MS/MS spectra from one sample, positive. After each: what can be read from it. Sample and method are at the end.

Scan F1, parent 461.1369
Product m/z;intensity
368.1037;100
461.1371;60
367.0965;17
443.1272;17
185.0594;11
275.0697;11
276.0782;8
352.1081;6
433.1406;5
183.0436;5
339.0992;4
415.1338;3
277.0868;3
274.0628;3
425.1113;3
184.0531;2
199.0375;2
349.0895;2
Precursor loses H2O to 443.1272. Candidate ion formulas, none certain: C30H21O5+ (91% of fragment height); C22H25N2O7S+ (94% of fragment height). If C30H21O5+: peaks explained: 443.1272 C30H19O4+, 433.1406 C29H21O4+, 367.0965 C24H15O4+, 275.0697 C18H11O3+, 185.0594 C12H9O2+, 183.0436 C12H7O2+. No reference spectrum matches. Eluted at 4.9 min.

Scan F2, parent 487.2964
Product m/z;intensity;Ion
375.1713;100;C21H28O4P+
319.1088;57;C17H20O4P+
263.0465;11;C13H12O4P+
103.0384;9;
133.0857;7;
115.0752;5;
200.7784;5;
336.0639;5;
172.8996;4;
229.1285;4;
199.1325;4;
382.4156;4;
185.8515;4;
116.8480;4;
477.6877;4;
428.8854;4;
421.9236;4;
108.9544;4;
C29H44O4P+; most likely C29H43O4P as [M+H]+. No structure assigned. Likely class: Organic phosphoric acids and derivatives. Eluted at 4.9 min.
Structure candidates for C29H43O4P [M+H]+, most likely first: CC(C)(C)c1cc2c(c(C(C)(C)C)c1)OP(=O)(O)Oc1c(cc(C(C)(C)C)cc1C(C)(C)C)C2: 0.32; CC(C)(C)c1ccc2c(C(C)(C)C)c1Cc1c(C(C)(C)C)ccc(c1C(C)(C)C)OP(=O)(O)O2: 0.04; COP1(=O)Oc2c(cc(C(C)(C)C)cc2C(C)(C)C)-c2cc(C(C)(C)C)cc(C(C)(C)C)c2O1: 0.04; CC(C)(C)c1cc2c(c(C(C)(C)C)c1)Cc1c(cc(C(C)(C)C)cc1C(C)(C)C)OP(=O)(O)O2: 0.04; none of these: 0.56

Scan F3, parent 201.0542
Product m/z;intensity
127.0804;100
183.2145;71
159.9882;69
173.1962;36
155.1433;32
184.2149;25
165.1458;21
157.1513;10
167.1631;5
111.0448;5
Ion formula C12H9O3+; adduct and structure open. This scan alone may not settle the call. Much of the strong signal is not assigned to this ion. Eluted at 5.2 min.

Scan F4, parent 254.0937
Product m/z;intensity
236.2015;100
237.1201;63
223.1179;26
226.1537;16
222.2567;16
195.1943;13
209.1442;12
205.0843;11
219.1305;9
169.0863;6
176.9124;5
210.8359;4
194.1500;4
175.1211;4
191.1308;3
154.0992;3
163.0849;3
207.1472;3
Ion formula C13H17ClNO2+; adduct and structure open. This scan alone may not settle the call. Much of the strong signal is not assigned to this ion. Eluted at 5.3 min.

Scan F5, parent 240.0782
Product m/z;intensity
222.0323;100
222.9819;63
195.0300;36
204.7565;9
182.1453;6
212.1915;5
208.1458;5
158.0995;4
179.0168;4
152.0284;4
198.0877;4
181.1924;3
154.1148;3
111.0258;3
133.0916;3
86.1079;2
Ion formula C12H15ClNO2+; adduct and structure open. This scan alone may not settle the call. Much of the strong signal is not assigned to this ion. Eluted at 5.4 min.

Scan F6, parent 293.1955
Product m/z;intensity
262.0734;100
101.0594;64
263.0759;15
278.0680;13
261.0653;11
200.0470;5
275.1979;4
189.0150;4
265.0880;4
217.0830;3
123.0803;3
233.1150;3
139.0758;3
Best ion formula, uncertain: C14H29O6+. This scan alone may not settle the call. Eluted at 5.4 min.

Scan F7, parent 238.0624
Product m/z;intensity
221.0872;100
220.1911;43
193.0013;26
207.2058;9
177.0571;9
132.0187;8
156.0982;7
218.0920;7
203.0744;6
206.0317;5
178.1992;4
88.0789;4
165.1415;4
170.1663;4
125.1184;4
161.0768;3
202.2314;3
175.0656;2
Ion formula C12H13ClNO2+; adduct and structure open. This scan alone may not settle the call. Much of the strong signal is not assigned to this ion. Eluted at 5.5 min.

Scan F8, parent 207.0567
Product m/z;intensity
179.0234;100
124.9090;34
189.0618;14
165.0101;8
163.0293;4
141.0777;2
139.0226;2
Ion formula C12H12ClO+; adduct and structure open. This scan alone may not settle the call. Much of the strong signal is not assigned to this ion. Eluted at 5.7 min.

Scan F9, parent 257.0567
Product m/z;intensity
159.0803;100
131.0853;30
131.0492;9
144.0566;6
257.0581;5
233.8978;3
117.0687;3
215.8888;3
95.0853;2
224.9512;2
Precursor loses H3PO4 to 159.0803. Candidate ion formulas, none certain: C11H14O5P+ (70% of fragment height); C12H14ClO4+ (70% of fragment height). Top candidate: [M+H]+ of C11H13O5P. If C11H14O5P+: fragment formulas: 159.0803 C11H11O+, 131.0853 C10H11+, 131.0492 C9H7O+. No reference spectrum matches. Eluted at 5.7 min.

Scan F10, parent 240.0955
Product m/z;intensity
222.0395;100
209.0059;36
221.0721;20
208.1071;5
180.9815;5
Best ion formula, uncertain: C13H17ClNO+. The selected precursor is its M+2 isotope peak. Eluted at 6.3 min.

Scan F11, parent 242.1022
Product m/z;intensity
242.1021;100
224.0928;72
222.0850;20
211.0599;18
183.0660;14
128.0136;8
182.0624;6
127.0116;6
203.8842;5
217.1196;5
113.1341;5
Precursor loses H2O to 224.0928, CH5N to 211.0599. Candidate ion formulas, none certain: C11H16NO5+ (54% of fragment height). Top candidate: [M+H]+ of C11H15NO5. If C11H16NO5+: peaks explained: 224.0928 C11H14NO4+, 211.0599 C10H11O5+, 183.0660 C9H11O4+. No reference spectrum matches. Eluted at 6.5 min.

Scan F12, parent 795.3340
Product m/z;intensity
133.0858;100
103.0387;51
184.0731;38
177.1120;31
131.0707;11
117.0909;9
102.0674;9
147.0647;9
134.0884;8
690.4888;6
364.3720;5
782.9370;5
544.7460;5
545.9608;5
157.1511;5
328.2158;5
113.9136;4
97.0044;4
Low-mass fragments fit 131.0707 C6H11O3+, 103.0387 C4H7O3+. No formula scored well. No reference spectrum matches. Eluted at 6.6 min.

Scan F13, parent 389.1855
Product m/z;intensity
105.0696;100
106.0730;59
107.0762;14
Low-mass fragments fit 105.0696 C8H9+. Candidate ion formulas, none certain: C24H25N2O3+ (79% of fragment height). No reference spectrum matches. Eluted at 6.6 min.

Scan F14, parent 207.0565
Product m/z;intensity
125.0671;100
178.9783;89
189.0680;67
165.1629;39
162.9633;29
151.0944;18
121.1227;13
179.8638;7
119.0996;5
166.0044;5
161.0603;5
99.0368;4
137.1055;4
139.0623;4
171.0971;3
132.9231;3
Ion formula C12H12ClO+; adduct and structure open. This scan alone may not settle the call. Much of the strong signal is not assigned to this ion. Eluted at 6.9 min.

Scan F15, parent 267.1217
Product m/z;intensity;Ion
121.0646;100;C8H9O+
224.9788;44;
119.0489;34;C8H7O+
93.0695;23;C7H9+
111.0437;16;C6H7O2+
129.0546;14;C6H9O3+
91.0385;10;C3H7O3+
105.0694;7;C8H9+
99.0437;6;C5H7O2+
225.1848;6;
267.1212;5;C14H19O5+ (precursor)
193.0860;4;
165.0897;4;
123.0802;4;
147.0648;3;
95.0853;3;
249.1822;3;
207.1366;3;
Best ion formula, uncertain: C14H19O5+. Eluted at 7.4 min.

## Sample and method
Source: Papio anubis
Acquired on: LTQ Orbitrap Velos (Thermo Scientific)
Preparation in this study: Lipid extraction from fetal left ventricle tissue; nanoACQUITY UPLC HSS T3 reverse-phase column, positive ESI, LTQ Orbitrap Velos, m/z 200-2000.
This injection: material: fetal cardiac tissue
Project: MetaboLights MTBLS426 - GNPS Sexual dimorphism in the fetal cardiac response to maternal nutrient restriction.
